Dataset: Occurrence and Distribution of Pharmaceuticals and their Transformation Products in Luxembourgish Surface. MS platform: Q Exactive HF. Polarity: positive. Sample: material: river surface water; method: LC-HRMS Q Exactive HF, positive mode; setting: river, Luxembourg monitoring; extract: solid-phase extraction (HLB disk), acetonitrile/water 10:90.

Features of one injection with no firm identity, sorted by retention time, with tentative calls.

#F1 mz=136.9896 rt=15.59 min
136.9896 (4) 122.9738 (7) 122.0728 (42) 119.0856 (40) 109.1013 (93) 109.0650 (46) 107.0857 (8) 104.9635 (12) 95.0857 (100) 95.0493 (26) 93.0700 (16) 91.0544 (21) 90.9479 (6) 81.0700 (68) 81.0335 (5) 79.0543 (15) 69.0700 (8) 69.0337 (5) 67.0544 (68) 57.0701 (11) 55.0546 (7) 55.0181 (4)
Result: Probably not a sample metabolite as such: iron adduct ion, FeC2H9O3+. A better scan would help confirm this. Estimated probability 0.95.

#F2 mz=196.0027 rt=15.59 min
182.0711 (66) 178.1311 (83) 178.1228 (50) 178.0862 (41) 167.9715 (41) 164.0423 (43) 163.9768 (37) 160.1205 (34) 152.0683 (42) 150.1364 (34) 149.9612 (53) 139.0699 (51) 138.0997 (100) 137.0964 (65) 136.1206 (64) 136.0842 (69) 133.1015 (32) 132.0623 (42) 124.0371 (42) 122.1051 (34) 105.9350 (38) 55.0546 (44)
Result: Probably not a sample metabolite as such: iron adduct ion, FeC4H12O5+. A better scan would help confirm this. Estimated probability 0.95.

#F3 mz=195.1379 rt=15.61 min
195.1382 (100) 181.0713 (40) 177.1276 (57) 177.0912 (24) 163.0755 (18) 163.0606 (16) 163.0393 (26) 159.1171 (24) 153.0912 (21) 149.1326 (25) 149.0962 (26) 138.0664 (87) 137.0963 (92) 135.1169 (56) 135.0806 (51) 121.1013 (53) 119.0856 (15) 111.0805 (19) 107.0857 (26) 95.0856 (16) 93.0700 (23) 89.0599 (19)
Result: C12H19O2+; most likely C12H18O2 as [M+H]+. No structure assigned. Estimated probability 0.86.
Fragment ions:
- 195.1382: C12H19O2+ precursor
- 177.1276: C12H17O+ (H2O lost)
- 159.1171: C12H15+ (2 H2O lost)
- 153.0912: C9H13O2+ (C3H6 lost)
- 149.1326: C11H17+ (CH2O2 lost)
- 149.0962: C10H13O+ (C2H6O lost)
- 137.0963: C9H13O+ (C3H6O lost)
- 135.1169: C10H15+ (C2H4O2 lost)
- 135.0806: C9H11O+ (C3H8O lost)
- 121.1013: C9H13+ (C3H6O2 lost)
- 119.0856: C9H11+ (C3H8O2 lost)
- 111.0805: C7H11O+ (C5H8O lost)
- 107.0857: C8H11+ (C4H8O2 lost)
- 95.0856: C7H11+ (C5H8O2 lost)
- 93.0700: C7H9+ (C5H10O2 lost)

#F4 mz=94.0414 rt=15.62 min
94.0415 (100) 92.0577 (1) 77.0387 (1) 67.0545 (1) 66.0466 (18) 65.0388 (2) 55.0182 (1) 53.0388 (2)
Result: Losses from the precursor: CO to 66.0466. Fragments with one fitting formula: 65.0388 C5H5+, 55.0182 C3H3O+, 53.0388 C4H5+.

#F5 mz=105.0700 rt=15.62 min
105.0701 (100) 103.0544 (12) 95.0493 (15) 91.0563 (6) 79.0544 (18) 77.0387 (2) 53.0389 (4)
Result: Ion formula C8H9+; adduct and structure open.

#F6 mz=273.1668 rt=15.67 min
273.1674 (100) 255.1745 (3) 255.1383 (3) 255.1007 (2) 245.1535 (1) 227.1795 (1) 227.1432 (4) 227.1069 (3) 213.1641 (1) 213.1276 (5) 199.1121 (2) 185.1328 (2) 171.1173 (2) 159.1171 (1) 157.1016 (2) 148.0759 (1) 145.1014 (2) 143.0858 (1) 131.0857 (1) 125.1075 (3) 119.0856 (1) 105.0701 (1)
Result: Fragments with one fitting formula: 171.1173 C13H15+, 159.1171 C12H15+, 157.1016 C12H13+, 145.1014 C11H13+, 143.0858 C11H11+, 131.0857 C10H11+, 125.1075 C7H13N2+, 119.0856 C9H11+, 105.0701 C8H9+.

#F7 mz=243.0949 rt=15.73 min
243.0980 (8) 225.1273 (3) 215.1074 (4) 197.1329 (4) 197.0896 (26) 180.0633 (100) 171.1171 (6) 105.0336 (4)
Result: Best ion formula, uncertain: C8H14F3N2O3+. This spectrum alone may not be enough to confirm it. Estimated probability 0.51.
Fragment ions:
- 243.0980: C8H14F3N2O3+ precursor
- 197.0896: C7H12F3N2O+ (CH2O2 lost)
- 180.0633: C7H9F3NO+ (CH5NO2 lost)
Structure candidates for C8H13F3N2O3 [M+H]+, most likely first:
- N(6)-trifluoroacetyl-lysine, NC(CCCCNC(=O)C(F)(F)F)C(=O)O, p=0.28
- not listed, p=0.72

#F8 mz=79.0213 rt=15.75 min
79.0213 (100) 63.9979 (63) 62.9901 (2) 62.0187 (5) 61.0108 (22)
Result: Dimethyl sulfoxide, C[S+](C)[O-]; C2H6OS, [M+H]+. No standard was run. Estimated probability 0.90.
Fragment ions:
- 79.0213: C2H7OS+ precursor
- 61.0108: C2H5S+ (H2O lost)
Structure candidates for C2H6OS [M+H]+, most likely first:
- Dimethyl sulfoxide, C[S+](C)[O-], p=0.90
- not listed, p=0.10

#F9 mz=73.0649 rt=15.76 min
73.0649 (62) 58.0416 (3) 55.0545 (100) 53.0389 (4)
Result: C4H9O+; most likely C4H8O as [M+H]+. No structure assigned. Class: Organooxygen compounds. Estimated probability 0.95.
Fragment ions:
- 73.0649: C4H9O+ precursor
- 55.0545: C4H7+ (H2O lost)
Structure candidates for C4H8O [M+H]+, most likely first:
- Butanone, CCC(C)=O, p=0.47
- 2-methylpropanal, CC(C)C=O, p=0.11
- not listed, p=0.42

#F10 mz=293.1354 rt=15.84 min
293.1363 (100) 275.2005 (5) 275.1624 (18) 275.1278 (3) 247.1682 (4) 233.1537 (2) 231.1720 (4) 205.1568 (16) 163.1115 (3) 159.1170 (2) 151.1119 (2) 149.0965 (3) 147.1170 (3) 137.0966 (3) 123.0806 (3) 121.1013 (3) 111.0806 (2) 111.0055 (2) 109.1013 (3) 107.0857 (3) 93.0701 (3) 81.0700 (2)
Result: Best ion formula, uncertain: C14H22NaO5+. Another ion of the same compound would help confirm this. Estimated probability 0.83.
Fragment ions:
- 293.1363: C14H22NaO5+ precursor
- 205.1568: C12H22NaO+ (C2O4 lost)
- 163.1115: C11H15O+ (C3H7NaO4 lost)
- 159.1170: C12H15+ (C2H7NaO5 lost)
- 151.1119: C10H15O+ (C4H7NaO4 lost)
- 149.0965: C10H13O+ (C4H9NaO4 lost)
- 147.1170: C11H15+ (C3H7NaO5 lost)
- 137.0966: C9H13O+ (C5H9NaO4 lost)
- 123.0806: C8H11O+ (C6H11NaO4 lost)
- 121.1013: C9H13+ (C5H9NaO5 lost)
- 111.0806: C7H11O+ (C7H11NaO4 lost)
- 111.0055: C3H4NaO3+ (C11H18O2 lost)
- 109.1013: C8H13+ (C6H9NaO5 lost)
- 107.0857: C8H11+ (C6H11NaO5 lost)
- 93.0701: C7H9+
- 81.0700: C6H9+

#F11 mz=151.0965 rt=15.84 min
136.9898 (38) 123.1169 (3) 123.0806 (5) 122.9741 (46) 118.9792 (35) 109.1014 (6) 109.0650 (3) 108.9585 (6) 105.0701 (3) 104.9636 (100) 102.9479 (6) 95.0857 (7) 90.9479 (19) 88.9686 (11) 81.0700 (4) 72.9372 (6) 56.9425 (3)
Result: C6H15O4+; most likely C6H14O4 as [M+H]+. No structure assigned. Much of the strong signal is not assigned to this ion.

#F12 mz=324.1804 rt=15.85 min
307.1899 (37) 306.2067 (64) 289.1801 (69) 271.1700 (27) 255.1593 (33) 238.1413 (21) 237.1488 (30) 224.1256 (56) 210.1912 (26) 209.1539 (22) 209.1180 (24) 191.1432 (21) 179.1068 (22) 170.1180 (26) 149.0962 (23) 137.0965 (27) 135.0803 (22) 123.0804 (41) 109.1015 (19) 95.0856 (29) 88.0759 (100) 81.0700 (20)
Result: Best ion formula, uncertain: C17H26NO5+. Estimated probability 0.80.
Fragment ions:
- 255.1593: C14H23O4+ (C3H3NO lost)
- 237.1488: C14H21O3+ (C3H5NO2 lost)
- 209.1539: C13H21O2+ (C4H5NO3 lost)
- 209.1180: C12H17O3+ (C5H9NO2 lost)
- 191.1432: C13H19O+ (C4H7NO4 lost)
- 179.1068: C11H15O2+ (C6H11NO3 lost)
- 170.1180: C9H16NO2+ (C8H10O3 lost)
- 149.0962: C10H13O+ (C7H13NO4 lost)
- 137.0965: C9H13O+ (C8H13NO4 lost)
- 135.0803: C9H11O+ (C8H15NO4 lost)
- 123.0804: C8H11O+
- 109.1015: C8H13+
- 95.0856: C7H11+
- 88.0759: C4H10NO+
- 81.0700: C6H9+

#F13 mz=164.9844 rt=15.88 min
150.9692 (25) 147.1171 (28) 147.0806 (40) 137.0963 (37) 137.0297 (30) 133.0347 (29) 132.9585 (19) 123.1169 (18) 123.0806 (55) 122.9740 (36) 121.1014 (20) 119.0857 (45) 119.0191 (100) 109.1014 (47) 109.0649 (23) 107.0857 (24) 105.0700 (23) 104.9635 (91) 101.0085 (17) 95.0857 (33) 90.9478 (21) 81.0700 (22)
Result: Probably not a sample metabolite as such: iron adduct ion, FeC3H9O4+. A better scan would help confirm this. Estimated probability 0.95.

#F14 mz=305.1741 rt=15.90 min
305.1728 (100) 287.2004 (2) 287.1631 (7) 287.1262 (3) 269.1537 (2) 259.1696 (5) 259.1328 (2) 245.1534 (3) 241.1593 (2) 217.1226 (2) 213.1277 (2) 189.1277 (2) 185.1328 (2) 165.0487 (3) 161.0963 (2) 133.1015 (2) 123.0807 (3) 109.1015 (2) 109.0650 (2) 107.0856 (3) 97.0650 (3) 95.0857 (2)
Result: Losses from the precursor: H2O to 287.1631, CH2O2 to 259.1696, C2H6O to 259.1328, C2H4O2 to 245.1534. Fragments with one fitting formula: 133.1015 C10H13+, 123.0807 C8H11O+, 109.1015 C8H13+, 109.0650 C7H9O+, 107.0856 C8H11+, 97.0650 C6H9O+, 95.0857 C7H11+.

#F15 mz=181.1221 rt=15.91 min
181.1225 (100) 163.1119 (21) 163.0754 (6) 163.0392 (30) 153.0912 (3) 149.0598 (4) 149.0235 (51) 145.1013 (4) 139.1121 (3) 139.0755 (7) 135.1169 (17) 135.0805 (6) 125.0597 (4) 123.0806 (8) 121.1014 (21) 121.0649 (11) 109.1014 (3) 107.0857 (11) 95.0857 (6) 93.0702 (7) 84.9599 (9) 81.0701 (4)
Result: Ion formula C11H17O2+; adduct and structure open. Estimated probability 0.99.
Fragment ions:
- 181.1225: C11H17O2+ precursor
- 163.1119: C11H15O+ (H2O lost)
- 153.0912: C9H13O2+ (C2H4 lost)
- 145.1013: C11H13+ (2 H2O lost)
- 139.1121: C9H15O+ (C2H2O lost)
- 139.0755: C8H11O2+ (C3H6 lost)
- 135.1169: C10H15+ (CH2O2 lost)
- 135.0805: C9H11O+ (C2H6O lost)
- 125.0597: C7H9O2+ (C4H8 lost)
- 123.0806: C8H11O+ (C3H6O lost)
- 121.1014: C9H13+ (C2H4O2 lost)
- 121.0649: C8H9O+ (C3H8O lost)
- 109.1014: C8H13+ (C3H4O2 lost)
- 107.0857: C8H11+ (C3H6O2 lost)
- 95.0857: C7H11+ (C4H6O2 lost)
- 93.0702: C7H9+ (C4H8O2 lost)
- 81.0701: C6H9+ (C5H8O2 lost)

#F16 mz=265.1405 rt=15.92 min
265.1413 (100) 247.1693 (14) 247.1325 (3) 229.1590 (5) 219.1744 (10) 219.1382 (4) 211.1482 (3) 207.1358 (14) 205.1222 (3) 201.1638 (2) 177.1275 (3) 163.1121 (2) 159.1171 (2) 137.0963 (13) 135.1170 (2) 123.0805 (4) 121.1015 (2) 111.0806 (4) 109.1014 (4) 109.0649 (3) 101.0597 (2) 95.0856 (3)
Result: Fragments with one fitting formula: 137.0963 C9H13O+, 135.1170 C10H15+, 123.0805 C8H11O+, 121.1015 C9H13+, 111.0806 C7H11O+, 109.1014 C8H13+, 109.0649 C7H9O+, 95.0856 C7H11+.

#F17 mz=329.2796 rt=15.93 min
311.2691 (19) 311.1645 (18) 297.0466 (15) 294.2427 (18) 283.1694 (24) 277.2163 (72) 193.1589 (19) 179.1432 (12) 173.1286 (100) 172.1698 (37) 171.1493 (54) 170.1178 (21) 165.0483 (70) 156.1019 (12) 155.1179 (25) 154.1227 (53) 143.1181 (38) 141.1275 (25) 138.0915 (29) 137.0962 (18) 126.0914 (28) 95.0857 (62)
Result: Best ion formula, uncertain: C18H37N2O3+. Another ion of the same compound would help confirm this. Estimated probability 0.78.
Fragment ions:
- 311.2691: C18H35N2O2+ (H2O lost)
- 294.2427: C18H32NO2+ (H2O + NH3 lost)
- 179.1432: C12H19O+ (C6H18N2O2 lost)
- 173.1286: C8H17N2O2+ (C10H20O lost)
- 172.1698: C10H22NO+ (C8H15NO2 lost)
- 171.1493: C9H19N2O+ (C9H18O2 lost)
- 170.1178: C9H16NO2+ (C9H21NO lost)
- 156.1019: C8H14NO2+ (C10H23NO lost)
- 155.1179: C8H15N2O+ (C10H22O2 lost)
- 154.1227: C9H16NO+ (C9H21NO2 lost)
- 143.1181: C7H15N2O+ (C11H22O2 lost)
- 141.1275: C9H17O+ (C9H20N2O2 lost)
- 138.0915: C8H12NO+ (C10H25NO2 lost)
- 137.0962: C9H13O+ (C9H24N2O2 lost)
- 126.0914: C7H12NO+
- 95.0857: C7H11+

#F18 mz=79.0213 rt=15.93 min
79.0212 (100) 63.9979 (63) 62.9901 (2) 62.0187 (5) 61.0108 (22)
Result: Dimethyl sulfoxide, C[S+](C)[O-]; C2H6OS, [M+H]+. No standard was run. Estimated probability 0.90.
Fragment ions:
- 79.0212: C2H7OS+ precursor
- 61.0108: C2H5S+ (H2O lost)
Structure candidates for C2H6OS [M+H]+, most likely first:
- Dimethyl sulfoxide, C[S+](C)[O-], p=0.90
- not listed, p=0.10

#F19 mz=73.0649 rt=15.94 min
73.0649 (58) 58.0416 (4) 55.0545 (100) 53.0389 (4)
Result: C4H9O+; most likely C4H8O as [M+H]+. No structure assigned. Estimated probability 0.95.
Fragment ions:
- 73.0649: C4H9O+ precursor
- 55.0545: C4H7+ (H2O lost)
Structure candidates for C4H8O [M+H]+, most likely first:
- Butanone, CCC(C)=O, p=0.47
- 2-methylpropanal, CC(C)C=O, p=0.11
- not listed, p=0.42

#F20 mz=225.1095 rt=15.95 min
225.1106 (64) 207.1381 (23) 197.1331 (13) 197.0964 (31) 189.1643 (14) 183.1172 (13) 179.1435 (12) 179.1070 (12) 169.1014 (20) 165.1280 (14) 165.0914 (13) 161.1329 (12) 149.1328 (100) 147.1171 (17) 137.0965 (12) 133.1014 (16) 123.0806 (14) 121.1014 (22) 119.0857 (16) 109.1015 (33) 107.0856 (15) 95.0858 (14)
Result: Best ion formula, uncertain: C10H18NaO4+. Another ion of the same compound would help confirm this.

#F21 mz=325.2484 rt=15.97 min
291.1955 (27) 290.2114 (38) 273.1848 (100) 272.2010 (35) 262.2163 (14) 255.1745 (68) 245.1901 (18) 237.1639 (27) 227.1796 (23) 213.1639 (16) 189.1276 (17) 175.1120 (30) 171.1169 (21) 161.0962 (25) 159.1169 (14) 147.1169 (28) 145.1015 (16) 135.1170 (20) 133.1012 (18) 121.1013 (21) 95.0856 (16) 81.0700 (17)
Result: Best ion formula, uncertain: C18H33N2O3+. Another ion of the same compound would help confirm this. Estimated probability 0.85.
Fragment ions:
- 290.2114: C18H28NO2+ (H2O + NH3 lost)
- 272.2010: C18H26NO+ (2 H2O + NH3 lost)
- 262.2163: C17H28NO+ (CH5NO2 lost)
- 245.1901: C17H25O+ (CH8N2O2 lost)
- 227.1796: C17H23+ (CH10N2O3 lost)
- 213.1639: C16H21+ (C2H12N2O3 lost)
- 175.1120: C12H15O+ (C6H18N2O2 lost)
- 171.1169: C13H15+ (C5H18N2O3 lost)
- 161.0962: C11H13O+ (C7H20N2O2 lost)
- 159.1169: C12H15+ (C6H18N2O3 lost)
- 147.1169: C11H15+ (C7H18N2O3 lost)
- 145.1015: C11H13+ (C7H20N2O3 lost)
- 135.1170: C10H15+ (C8H18N2O3 lost)
- 133.1012: C10H13+ (C8H20N2O3 lost)
- 121.1013: C9H13+
- 95.0856: C7H11+
- 81.0700: C6H9+

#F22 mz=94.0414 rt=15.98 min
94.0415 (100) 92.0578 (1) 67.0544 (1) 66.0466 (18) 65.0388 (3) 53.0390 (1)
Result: Losses from the precursor: CO to 66.0466. Fragments with one fitting formula: 65.0388 C5H5+, 53.0390 C4H5+.
